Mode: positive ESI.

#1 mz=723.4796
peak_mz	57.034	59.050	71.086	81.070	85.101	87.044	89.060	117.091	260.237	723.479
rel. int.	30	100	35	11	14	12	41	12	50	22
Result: By mass alone: 89.060 C4H9O2+, 87.044 C4H7O2+, 85.101 C6H13+, 81.070 C6H9+, 71.086 C5H11+, 59.050 C3H7O+, 57.034 C3H5O+. Possible markers: 89.060 (polyethylene glycol unit). Ranked ion formulas (unconfirmed): C39H67N2O10+ 0.12. It comes off at 530 s.

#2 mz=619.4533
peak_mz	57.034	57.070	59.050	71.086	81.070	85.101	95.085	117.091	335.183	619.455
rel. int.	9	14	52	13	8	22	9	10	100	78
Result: By mass alone: 117.091 C6H13O2+, 95.085 C7H11+, 85.101 C6H13+, 81.070 C6H9+, 71.086 C5H11+, 59.050 C3H7O+, 57.070 C4H9+, 57.034 C3H5O+. Ranked ion formulas (unconfirmed): C35H64NaO7+ 0.40. It comes off at 548 s.

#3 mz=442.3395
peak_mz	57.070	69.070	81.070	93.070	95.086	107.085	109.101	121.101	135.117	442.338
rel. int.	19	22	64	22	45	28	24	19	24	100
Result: By mass alone: 135.117 C10H15+, 121.101 C9H13+, 109.101 C8H13+, 107.085 C8H11+, 95.086 C7H11+, 93.070 C7H9+, 81.070 C6H9+, 69.070 C5H9+, 57.070 C4H9+. It comes off at 540 s.

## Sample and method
Mass spectrometer: Q Exactive
Sample: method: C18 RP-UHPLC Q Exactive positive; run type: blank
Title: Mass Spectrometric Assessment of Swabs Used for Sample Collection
